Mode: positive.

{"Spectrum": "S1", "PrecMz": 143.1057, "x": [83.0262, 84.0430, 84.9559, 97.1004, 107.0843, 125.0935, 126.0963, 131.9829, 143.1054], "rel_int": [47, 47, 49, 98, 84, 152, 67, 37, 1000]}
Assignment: The ion is C8H15O2+. A better scan would help confirm this. Retention 85 s.

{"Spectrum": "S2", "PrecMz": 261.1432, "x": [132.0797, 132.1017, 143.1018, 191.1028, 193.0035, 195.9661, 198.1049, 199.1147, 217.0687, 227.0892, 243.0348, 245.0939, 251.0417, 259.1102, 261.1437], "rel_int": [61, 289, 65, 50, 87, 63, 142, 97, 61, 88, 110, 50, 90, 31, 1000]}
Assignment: The ion is C11H21N2O5+. A better scan would help confirm this. Retention 86 s.

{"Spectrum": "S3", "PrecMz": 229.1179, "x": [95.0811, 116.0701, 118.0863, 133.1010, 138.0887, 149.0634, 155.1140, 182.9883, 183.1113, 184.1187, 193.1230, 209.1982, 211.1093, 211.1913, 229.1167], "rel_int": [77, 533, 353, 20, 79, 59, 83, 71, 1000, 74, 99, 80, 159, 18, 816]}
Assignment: Ion C10H17N2O4+, likely [M+H]+ of C10H16N2O4; structure open. Class: Carboxylic acids and derivatives. A better scan would help confirm this. Retention 88 s.
Candidates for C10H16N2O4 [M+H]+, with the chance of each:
  Pyroglutamylvaline, CC(C)C(NC(=O)C1CCC(=O)N1)C(=O)O, p=0.24
  Hydroxyprolyl-Proline, O=C(O)C1CCCN1C(=O)C1CC(O)CN1, p=0.04
  none of these, p=0.72
Assigned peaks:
  116.0701 = C5H10NO2+ (C5H7NO2 lost)
  118.0863 = C5H12NO2+ (C5H5NO2 lost)
  183.1113 = C9H15N2O2+ (CH2O2 lost)
  229.1167 = C10H17N2O4+ (precursor)

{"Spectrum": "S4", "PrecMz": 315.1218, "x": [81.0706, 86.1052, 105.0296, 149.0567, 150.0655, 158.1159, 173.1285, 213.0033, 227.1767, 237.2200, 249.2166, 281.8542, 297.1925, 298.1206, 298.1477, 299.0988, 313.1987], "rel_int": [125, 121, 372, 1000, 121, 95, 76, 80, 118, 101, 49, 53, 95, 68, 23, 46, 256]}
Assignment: Best ion formula, uncertain: C18H19O5+. Much of the strong signal is not assigned to this ion. Retention 89 s.

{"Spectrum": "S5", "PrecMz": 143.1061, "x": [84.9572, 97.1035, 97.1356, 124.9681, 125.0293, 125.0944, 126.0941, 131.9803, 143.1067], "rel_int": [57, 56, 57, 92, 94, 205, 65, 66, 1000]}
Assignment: The ion is C8H15O2+. Retention 90 s.

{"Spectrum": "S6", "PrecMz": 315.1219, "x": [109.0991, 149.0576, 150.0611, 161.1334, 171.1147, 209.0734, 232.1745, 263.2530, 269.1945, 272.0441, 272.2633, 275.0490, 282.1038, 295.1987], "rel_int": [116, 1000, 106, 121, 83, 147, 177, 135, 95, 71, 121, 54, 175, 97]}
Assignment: Best ion formula, uncertain: C18H19O5+. A better scan would help confirm this. Much of the strong signal is not assigned to this ion. Retention 92 s.

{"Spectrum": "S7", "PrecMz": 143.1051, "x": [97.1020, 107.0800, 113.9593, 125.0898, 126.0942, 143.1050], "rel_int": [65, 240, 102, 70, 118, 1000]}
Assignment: Best ion formula, uncertain: C8H15O2+. A better scan would help confirm this. Retention 93 s.

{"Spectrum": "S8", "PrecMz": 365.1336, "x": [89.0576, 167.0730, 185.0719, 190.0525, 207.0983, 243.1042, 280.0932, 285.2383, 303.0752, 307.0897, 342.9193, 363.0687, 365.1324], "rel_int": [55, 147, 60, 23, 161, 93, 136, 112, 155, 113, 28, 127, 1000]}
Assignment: Best ion formula, uncertain: C20H22NaO5+. This ion alone may not settle the call. Retention 93 s.

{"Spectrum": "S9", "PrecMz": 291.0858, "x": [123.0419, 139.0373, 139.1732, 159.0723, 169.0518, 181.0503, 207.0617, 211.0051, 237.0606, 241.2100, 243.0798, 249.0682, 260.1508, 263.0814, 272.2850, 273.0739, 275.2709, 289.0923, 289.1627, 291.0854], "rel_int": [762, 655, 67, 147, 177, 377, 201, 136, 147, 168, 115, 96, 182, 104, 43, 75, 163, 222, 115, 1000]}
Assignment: Ion C15H15O6+, likely [M+H]+ of C15H14O6; structure open. Much of the strong signal is not assigned to this ion. Retention 94 s.

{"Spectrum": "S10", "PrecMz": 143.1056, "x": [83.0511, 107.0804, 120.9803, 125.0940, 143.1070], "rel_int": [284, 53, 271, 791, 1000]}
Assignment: Best ion formula, uncertain: C8H15O2+. Retention 97 s.

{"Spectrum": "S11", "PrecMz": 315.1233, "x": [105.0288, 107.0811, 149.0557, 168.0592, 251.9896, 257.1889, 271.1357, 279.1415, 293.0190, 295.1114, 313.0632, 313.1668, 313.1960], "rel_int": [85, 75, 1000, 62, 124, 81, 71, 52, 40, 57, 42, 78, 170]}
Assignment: Best ion formula, uncertain: C18H19O5+. A better scan would help confirm this. Much of the strong signal is not assigned to this ion. Retention 97 s.

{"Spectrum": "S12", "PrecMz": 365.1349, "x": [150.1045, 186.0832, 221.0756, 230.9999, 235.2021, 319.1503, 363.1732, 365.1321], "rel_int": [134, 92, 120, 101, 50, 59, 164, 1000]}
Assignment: Best ion formula, uncertain: C20H22NaO5+. This ion alone may not settle the call. Retention 97 s.

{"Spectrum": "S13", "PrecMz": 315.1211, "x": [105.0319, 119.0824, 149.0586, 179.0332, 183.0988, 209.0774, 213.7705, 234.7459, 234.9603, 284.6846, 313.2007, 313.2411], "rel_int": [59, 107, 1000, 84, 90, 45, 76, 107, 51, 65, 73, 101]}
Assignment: Tentatively Diethylene glycol dibenzoate, O=C(OCCOCCOC(=O)c1ccccc1)c1ccccc1 (C18H18O5, [M+H]+). Retention 98 s.
Candidates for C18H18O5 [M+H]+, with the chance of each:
  Diethylene glycol dibenzoate, O=C(OCCOCCOC(=O)c1ccccc1)c1ccccc1, p=0.56
  none of these, p=0.44
Assigned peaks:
  149.0586 = C9H9O2+ (C9H10O3 lost)
  179.0332 = C9H7O4+ (C9H12O lost)

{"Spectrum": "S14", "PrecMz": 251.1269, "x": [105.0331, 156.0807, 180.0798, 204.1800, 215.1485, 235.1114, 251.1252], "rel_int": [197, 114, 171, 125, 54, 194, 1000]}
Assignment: Best ion formula, uncertain: C12H20NaO4+. A better scan would help confirm this. Retention 105 s.

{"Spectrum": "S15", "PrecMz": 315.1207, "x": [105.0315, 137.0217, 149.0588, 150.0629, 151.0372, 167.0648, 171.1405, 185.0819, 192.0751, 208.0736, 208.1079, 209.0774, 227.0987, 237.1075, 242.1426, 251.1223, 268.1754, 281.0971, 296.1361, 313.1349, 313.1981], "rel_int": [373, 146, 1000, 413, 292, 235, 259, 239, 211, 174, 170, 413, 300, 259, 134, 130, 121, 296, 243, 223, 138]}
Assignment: Best ion formula, uncertain: C18H19O5+. A better scan would help confirm this. Much of the strong signal is not assigned to this ion. Retention 107 s.

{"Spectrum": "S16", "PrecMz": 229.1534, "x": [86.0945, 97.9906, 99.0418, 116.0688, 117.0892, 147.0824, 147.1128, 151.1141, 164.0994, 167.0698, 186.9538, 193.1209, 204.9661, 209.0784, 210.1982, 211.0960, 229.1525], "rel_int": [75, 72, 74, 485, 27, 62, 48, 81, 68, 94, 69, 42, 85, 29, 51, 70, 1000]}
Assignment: The ion is C11H21N2O3+. A better scan would help confirm this. Retention 108 s.

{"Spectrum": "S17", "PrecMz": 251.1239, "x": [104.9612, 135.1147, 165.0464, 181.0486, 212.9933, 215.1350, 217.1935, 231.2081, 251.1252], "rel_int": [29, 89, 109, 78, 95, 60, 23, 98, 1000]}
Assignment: Best ion formula, uncertain: C12H20NaO4+. A better scan would help confirm this. Retention 110 s.

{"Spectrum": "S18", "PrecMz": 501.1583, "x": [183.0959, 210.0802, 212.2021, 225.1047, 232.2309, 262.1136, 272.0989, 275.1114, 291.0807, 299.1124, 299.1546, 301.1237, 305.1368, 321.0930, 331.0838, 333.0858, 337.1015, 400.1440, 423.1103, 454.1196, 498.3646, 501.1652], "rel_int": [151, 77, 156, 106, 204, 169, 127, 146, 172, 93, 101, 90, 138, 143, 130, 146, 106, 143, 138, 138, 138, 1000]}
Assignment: Neutral losses: C6H6 to 423.1103, C6H12O6 to 321.0930. No confident formula. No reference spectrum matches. Retention 110 s.

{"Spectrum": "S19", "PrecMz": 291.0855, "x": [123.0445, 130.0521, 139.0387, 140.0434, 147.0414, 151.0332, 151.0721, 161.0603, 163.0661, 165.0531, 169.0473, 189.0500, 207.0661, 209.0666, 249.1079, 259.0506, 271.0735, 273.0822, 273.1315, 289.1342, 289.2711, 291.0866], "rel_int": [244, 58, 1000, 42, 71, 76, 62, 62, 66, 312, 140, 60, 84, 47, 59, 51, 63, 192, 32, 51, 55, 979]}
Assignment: [M+H]+ of C15H14O6; a weak lead is epicatechin, Oc1cc(O)c2c(c1)OC(c1ccc(O)c(O)c1)C(O)C2 or something close to it. A better scan would help confirm this. Retention 111 s.
Candidates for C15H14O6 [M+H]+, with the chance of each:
  epicatechin, Oc1cc(O)c2c(c1)OC(c1ccc(O)c(O)c1)C(O)C2, p=0.23
  3`,4,4`,5,7-Pentahydroxyflavan, Oc1cc(O)c2c(c1)OC(c1ccc(O)c(O)c1)CC2O, p=0.07
  none of these, p=0.70
Assigned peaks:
  123.0445 = C7H7O2+ (C8H8O4 lost)
  139.0387 = C7H7O3+ (C8H8O3 lost)
  161.0603 = C10H9O2+ (C5H6O4 lost)
  165.0531 = C9H9O3+ (C6H6O3 lost)
  207.0661 = C11H11O4+ (C4H4O2 lost)
  291.0866 = C15H15O6+ (precursor)

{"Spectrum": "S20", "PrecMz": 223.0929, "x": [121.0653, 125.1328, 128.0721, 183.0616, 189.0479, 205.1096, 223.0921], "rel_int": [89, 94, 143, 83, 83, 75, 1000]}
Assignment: Best ion formula, uncertain: C10H16NaO4+. A better scan would help confirm this. Retention 111 s.

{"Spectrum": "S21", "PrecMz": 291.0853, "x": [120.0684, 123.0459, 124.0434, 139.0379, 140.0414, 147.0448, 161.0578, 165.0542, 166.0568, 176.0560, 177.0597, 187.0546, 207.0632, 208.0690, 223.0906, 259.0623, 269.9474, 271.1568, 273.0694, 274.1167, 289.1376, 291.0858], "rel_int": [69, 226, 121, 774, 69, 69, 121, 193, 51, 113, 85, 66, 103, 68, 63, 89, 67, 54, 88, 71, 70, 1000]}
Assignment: [M+H]+ of C15H14O6; a weak lead is epicatechin, Oc1cc(O)c2c(c1)OC(c1ccc(O)c(O)c1)C(O)C2 or something close to it. Retention 112 s.
Candidates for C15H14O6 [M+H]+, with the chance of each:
  epicatechin, Oc1cc(O)c2c(c1)OC(c1ccc(O)c(O)c1)C(O)C2, p=0.31
  3`,4,4`,5,7-Pentahydroxyflavan, Oc1cc(O)c2c(c1)OC(c1ccc(O)c(O)c1)CC2O, p=0.04
  none of these, p=0.65
Assigned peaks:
  139.0379 = C7H7O3+ (C8H8O3 lost)
  147.0448 = C9H7O2+ (C6H8O4 lost)
  165.0542 = C9H9O3+ (C6H6O3 lost)
  207.0632 = C11H11O4+ (C4H4O2 lost)
  291.0858 = C15H15O6+ (precursor)

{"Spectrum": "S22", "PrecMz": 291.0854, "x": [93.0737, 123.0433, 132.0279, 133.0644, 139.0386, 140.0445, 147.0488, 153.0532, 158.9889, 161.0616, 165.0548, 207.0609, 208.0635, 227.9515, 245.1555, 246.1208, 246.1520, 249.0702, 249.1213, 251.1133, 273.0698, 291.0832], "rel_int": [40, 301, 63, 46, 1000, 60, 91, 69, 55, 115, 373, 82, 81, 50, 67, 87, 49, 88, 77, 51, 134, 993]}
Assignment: [M+H]+ of C15H14O6; a weak lead is epicatechin, Oc1cc(O)c2c(c1)OC(c1ccc(O)c(O)c1)C(O)C2 or something close to it. Class: Flavonoids. A better scan would help confirm this. Retention 114 s.
Candidates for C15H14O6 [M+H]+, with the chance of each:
  epicatechin, Oc1cc(O)c2c(c1)OC(c1ccc(O)c(O)c1)C(O)C2, p=0.31
  2-(2,3-dihydroxyphenyl)-3,4-dihydro-2H-chromene-3,5,7-triol, Oc1cc(O)c2c(c1)OC(c1cccc(O)c1O)C(O)C2, p=0.04
  none of these, p=0.65
Assigned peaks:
  123.0433 = C7H7O2+ (C8H8O4 lost)
  133.0644 = C9H9O+ (C6H6O5 lost)
  139.0386 = C7H7O3+ (C8H8O3 lost)
  153.0532 = C8H9O3+ (C7H6O3 lost)
  165.0548 = C9H9O3+ (C6H6O3 lost)
  291.0832 = C15H15O6+ (precursor)

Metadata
Source: Homo sapiens
MS platform: maXis
Study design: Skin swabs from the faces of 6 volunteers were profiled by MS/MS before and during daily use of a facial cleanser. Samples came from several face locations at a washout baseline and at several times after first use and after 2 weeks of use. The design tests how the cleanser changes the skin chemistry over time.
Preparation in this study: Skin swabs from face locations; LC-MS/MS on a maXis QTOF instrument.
Time: day 1, 0 hours after first use
Treatment: Colgate facial cleanser
Material: facial skin swab
Data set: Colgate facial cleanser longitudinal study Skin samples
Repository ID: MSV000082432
